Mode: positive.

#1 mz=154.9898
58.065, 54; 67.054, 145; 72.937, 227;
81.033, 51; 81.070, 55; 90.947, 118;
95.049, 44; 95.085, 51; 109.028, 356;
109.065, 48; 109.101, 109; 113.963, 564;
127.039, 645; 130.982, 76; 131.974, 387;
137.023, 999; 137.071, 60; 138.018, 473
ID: Reads as iron adduct ion (FeC4H7N2O+). Retention time: 0.5 min.

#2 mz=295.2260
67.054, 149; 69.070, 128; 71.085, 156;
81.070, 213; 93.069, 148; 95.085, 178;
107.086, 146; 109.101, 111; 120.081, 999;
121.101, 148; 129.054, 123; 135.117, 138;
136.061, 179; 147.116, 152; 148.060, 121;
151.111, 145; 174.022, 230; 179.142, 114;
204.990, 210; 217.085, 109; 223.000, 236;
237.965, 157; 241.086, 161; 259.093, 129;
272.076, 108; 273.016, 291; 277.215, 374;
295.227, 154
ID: Losses from the precursor: H2O to 277.215. By mass alone: 151.111 C10H15O+, 147.116 C11H15+, 135.117 C10H15+, 129.054 C6H9O3+, 121.101 C9H13+, 109.101 C8H13+, 107.086 C8H11+, 95.085 C7H11+, 93.069 C7H9+, 81.070 C6H9+, 71.085 C5H11+, 69.070 C5H9+, 67.054 C5H7+. No formula scored well. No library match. Retention time: 0.6 min.

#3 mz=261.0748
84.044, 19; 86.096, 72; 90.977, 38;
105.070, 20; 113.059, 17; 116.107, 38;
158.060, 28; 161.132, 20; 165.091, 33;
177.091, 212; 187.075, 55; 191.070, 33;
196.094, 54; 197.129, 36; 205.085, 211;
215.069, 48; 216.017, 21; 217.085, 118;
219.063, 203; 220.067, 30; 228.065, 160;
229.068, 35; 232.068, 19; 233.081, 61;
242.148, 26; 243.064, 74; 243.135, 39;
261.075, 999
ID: Losses from the precursor: H2O to 243.064, CO to 233.081, CO2 to 217.085, C2H2O3 to 187.075. By mass alone: 116.107 C6H14NO+, 113.059 C6H9O2+, 105.070 C8H9+, 86.096 C5H12N+, 84.044 C4H6NO+. No formula scored well. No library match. Retention time: 0.6 min.

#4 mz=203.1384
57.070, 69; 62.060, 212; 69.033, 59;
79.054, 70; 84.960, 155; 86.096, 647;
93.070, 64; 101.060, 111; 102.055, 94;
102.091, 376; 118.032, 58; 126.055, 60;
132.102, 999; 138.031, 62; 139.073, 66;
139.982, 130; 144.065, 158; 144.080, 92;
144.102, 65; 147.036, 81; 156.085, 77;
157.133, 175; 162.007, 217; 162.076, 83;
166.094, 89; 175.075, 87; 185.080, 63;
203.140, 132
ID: Ion C9H19N2O3+, likely [M+H]+ of C9H18N2O3; structure open. Class: Carboxylic acids and derivatives. Retention time: 0.6 min.
Annotated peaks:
57.070 C4H9+
62.060 C2H8NO+
69.033 C4H5O+
79.054 C6H7+
86.096 C5H12N+
93.070 C7H9+
101.060 C5H9O2+
102.055 C4H8NO2+
102.091 C5H12NO+
126.055 C6H8NO2+
132.102 C6H14NO2+
144.065 C6H10NO3+
144.102 C7H14NO2+
157.133 C8H17N2O+
203.140 C9H19N2O3+ precursor
Candidates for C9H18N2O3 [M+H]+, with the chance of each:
Ala-Leu, CC(C)CC(NC(=O)C(C)N)C(=O)O (0.35)
Ala-Ile, CCC(C)C(NC(=O)C(C)N)C(=O)O (0.18)
something else (0.47)

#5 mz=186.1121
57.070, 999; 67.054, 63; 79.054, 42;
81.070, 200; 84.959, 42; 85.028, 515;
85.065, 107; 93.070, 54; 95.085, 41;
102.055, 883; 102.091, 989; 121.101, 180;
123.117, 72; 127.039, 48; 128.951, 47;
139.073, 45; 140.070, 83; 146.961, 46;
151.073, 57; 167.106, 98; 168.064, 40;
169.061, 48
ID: Ion C9H16NO3+, likely [M+H]+ of C9H15NO3; structure open. Retention time: 0.5 min.
Annotated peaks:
57.070 C4H9+
67.054 C5H7+
79.054 C6H7+
81.070 C6H9+
85.028 C4H5O2+
85.065 C5H9O+
93.070 C7H9+
95.085 C7H11+
102.055 C4H8NO2+
102.091 C5H12NO+
127.039 C6H7O3+
140.070 C7H10NO2+
Candidates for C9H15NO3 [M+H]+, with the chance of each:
CC(=O)CC(=O)NC(=O)CC(C)C (in silico) (0.07)
2-methyl-N-(3-oxobutanoyl)butanamide, CCC(C)C(=O)NC(=O)CC(C)=O (0.06)
N-(3-oxobutanoyl)pentanamide, CCCCC(=O)NC(=O)CC(C)=O (0.04)
something else (0.83)

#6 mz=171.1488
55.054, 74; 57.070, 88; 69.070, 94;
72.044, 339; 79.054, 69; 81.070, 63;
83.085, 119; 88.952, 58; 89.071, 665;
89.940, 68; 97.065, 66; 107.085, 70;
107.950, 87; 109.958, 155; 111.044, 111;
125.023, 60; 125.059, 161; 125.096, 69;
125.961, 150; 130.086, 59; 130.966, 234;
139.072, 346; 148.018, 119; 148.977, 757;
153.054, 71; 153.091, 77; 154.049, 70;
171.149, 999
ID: Best ion formula, uncertain: C9H19N2O+. Retention time: 0.5 min.

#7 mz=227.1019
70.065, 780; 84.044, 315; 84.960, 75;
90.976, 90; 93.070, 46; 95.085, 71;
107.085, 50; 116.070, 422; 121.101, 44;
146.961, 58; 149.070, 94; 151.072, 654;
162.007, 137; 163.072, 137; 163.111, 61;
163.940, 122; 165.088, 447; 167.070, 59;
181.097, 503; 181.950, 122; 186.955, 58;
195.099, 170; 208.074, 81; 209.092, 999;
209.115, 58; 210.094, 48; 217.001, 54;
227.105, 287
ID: Ion C10H15N2O4+, likely [M+H]+ of C10H14N2O4; structure open. Class: Carboxylic acids and derivatives. Retention time: 0.6 min.
Annotated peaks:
70.065 C4H8N+
84.044 C4H6NO+
93.070 C7H9+
95.085 C7H11+
107.085 C8H11+
116.070 C5H10NO2+
121.101 C9H13+
149.070 C8H9N2O+
167.070 C9H11O3+
181.097 C9H13N2O2+
209.092 C10H13N2O3+
Candidates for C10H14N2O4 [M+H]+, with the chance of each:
PyroGlu-Pro, O=C1CCC(C(=O)N2CCCC2C(=O)O)N1 (0.10)
Cyclo(Pro-Glu), O=C(O)CCC1NC(=O)C2CCCN2C1=O (0.04)
something else (0.86)

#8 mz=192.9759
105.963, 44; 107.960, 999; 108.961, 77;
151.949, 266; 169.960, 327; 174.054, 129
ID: Reads as inorganic or metal-containing ion. This scan alone may not settle the call. Retention time: 0.5 min.

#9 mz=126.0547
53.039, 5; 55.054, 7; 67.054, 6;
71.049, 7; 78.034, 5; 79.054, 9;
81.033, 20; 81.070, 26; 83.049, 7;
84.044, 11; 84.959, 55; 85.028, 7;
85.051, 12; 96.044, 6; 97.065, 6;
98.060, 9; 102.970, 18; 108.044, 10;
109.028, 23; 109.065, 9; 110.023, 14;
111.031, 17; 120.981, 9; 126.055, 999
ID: The ion is C6H8NO2+. Retention time: 0.5 min.
Annotated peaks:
53.039 C4H5+
55.054 C4H7+
67.054 C5H7+
71.049 C4H7O+
78.034 C5H4N+
81.033 C5H5O+
83.049 C5H7O+
84.044 C4H6NO+
85.028 C4H5O2+
96.044 C5H6NO+
98.060 C5H8NO+
108.044 C6H6NO+
109.028 C6H5O2+
110.023 C5H4NO2+
111.031 C5H5NO2+•
126.055 C6H8NO2+ precursor

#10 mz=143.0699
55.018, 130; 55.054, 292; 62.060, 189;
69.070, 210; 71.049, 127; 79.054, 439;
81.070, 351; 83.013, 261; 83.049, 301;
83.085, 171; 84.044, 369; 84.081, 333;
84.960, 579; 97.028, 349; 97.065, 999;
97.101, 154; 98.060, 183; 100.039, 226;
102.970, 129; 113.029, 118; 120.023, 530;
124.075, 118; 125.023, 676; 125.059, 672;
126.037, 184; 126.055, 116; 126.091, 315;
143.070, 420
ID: Losses from the precursor: H2O to 125.059, CH2O2 to 97.065, C2H6O to 97.028, CH2O2 + H2O to 79.054. By mass alone: 125.059 C7H9O2+, 100.039 C4H6NO2+, 98.060 C5H8NO+, 97.065 C6H9O+, 97.028 C5H5O2+, 84.044 C4H6NO+, 83.085 C6H11+, 83.049 C5H7O+, 83.013 C4H3O2+, 81.070 C6H9+, 79.054 C6H7+, 71.049 C4H7O+, 69.070 C5H9+, 62.060 C2H8NO+, 55.054 C4H7+, 55.018 C3H3O+. No formula scored well. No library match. Retention time: 0.6 min.

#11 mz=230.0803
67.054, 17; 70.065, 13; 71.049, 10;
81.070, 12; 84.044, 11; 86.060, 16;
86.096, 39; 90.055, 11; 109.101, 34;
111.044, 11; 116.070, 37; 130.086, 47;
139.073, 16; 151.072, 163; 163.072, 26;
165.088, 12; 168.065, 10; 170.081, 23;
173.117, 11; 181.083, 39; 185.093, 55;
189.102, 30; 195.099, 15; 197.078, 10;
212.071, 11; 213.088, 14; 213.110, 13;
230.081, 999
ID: Best ion formula, uncertain: C13H12NO3+. This scan alone may not settle the call. Retention time: 0.5 min.

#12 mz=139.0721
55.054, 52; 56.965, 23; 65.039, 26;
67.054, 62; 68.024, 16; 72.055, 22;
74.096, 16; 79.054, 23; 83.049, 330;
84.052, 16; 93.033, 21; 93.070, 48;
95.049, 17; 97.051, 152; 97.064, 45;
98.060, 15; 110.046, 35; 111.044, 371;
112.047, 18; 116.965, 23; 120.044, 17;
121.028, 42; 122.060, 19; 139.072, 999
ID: The ion is C4H7N6+. This scan alone may not settle the call. Retention time: 0.5 min.

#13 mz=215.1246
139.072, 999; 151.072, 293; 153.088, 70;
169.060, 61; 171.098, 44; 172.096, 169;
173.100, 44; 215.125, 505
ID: Best ion formula, uncertain: C7H15N6O2+. Retention time: 0.6 min.
Candidates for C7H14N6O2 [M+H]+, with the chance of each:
2-N,4-N-bis(methoxymethyl)-1,3,5-triazine-2,4,6-triamine, COCNc1nc(N)nc(NCOC)n1 (0.20)
2-N,2-N-bis(methoxymethyl)-1,3,5-triazine-2,4,6-triamine, COCN(COC)c1nc(N)nc(N)n1 (0.09)
something else (0.71)

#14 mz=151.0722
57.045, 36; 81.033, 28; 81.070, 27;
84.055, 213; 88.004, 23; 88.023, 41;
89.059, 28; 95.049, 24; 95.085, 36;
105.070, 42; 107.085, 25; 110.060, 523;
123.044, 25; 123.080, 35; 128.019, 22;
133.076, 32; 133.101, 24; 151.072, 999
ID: By mass alone: 110.060 C6H8NO+, 95.085 C7H11+, 89.059 C4H9O2+, 84.055 C3H6N3+, 81.070 C6H9+, 81.033 C5H5O+, 57.045 C2H5N2+. No formula scored well. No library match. Retention time: 0.6 min.

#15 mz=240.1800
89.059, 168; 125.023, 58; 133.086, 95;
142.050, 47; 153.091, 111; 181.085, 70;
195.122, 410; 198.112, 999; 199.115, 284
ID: Best ion formula, uncertain: C10H26NO5+. This scan alone may not settle the call. Some main peaks are unassigned, so the spectrum may be mixed. Retention time: 0.5 min.

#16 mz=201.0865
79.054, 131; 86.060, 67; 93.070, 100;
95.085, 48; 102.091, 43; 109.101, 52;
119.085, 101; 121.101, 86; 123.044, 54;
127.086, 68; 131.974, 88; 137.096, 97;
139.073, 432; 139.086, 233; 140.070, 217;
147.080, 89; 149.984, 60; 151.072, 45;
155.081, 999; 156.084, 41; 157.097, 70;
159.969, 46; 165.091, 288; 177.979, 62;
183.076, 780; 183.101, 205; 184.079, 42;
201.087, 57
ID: Ion C8H13N2O4+, likely [M+H]+ of C8H12N2O4; structure open. Retention time: 0.6 min.
Annotated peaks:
79.054 C6H7+
86.060 C4H8NO+
93.070 C7H9+
95.085 C7H11+
102.091 C5H12NO+
123.044 C7H7O2+
127.086 C6H11N2O+
139.086 C7H11N2O+
140.070 C7H10NO2+
155.081 C7H11N2O2+
157.097 C7H13N2O2+
183.076 C8H11N2O3+
201.087 C8H13N2O4+ precursor

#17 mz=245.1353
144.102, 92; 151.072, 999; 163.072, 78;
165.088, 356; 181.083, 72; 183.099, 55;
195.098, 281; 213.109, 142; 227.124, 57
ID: Best ion formula, uncertain: C8H17N6O3+. This scan alone may not settle the call. Retention time: 0.6 min.
Annotated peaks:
163.072 C6H7N6+
165.088 C6H9N6+
181.083 C6H9N6O+
183.099 C6H11N6O+
195.098 C7H11N6O+
213.109 C7H13N6O2+
227.124 C8H15N6O2+
Candidates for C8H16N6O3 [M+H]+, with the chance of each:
COCNc1nc(NCO)nc(NCOC)n1 (0.25)
COCN(COC)c1nc(N)nc(NCO)n1 (0.11)
something else (0.64)

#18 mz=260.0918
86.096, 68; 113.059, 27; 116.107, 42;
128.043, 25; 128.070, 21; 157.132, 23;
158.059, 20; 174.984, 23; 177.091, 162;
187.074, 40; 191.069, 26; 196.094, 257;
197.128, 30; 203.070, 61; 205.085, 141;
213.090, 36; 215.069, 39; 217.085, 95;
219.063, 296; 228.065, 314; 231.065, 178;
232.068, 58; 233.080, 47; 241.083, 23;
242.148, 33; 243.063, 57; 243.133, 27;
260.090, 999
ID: Reads as calcium adduct ion (CaC11H19NO2Na+). Retention time: 0.5 min.

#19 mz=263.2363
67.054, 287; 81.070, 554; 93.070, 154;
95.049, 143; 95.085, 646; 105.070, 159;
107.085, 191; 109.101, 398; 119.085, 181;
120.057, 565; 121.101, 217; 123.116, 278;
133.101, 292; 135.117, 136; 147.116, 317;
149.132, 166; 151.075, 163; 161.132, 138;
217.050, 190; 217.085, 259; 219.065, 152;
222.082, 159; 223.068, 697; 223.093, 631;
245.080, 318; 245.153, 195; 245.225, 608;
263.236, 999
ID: The ion is C18H31O+. Retention time: 0.6 min.
Annotated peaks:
67.054 C5H7+
81.070 C6H9+
93.070 C7H9+
95.049 C6H7O+
95.085 C7H11+
105.070 C8H9+
107.085 C8H11+
109.101 C8H13+
119.085 C9H11+
121.101 C9H13+
123.116 C9H15+
133.101 C10H13+
135.117 C10H15+
147.116 C11H15+
149.132 C11H17+
161.132 C12H17+
245.225 C18H29+
263.236 C18H31O+ precursor

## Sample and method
Organism: Alternaria
Acquired on: Q Exactive
Study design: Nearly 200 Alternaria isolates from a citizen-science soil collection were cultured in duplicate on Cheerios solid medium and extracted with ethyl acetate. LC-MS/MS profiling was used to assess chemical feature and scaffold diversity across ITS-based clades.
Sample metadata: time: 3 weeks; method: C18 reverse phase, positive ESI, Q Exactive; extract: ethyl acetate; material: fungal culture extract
Title: Chemical and Genetic Fungal Diversity
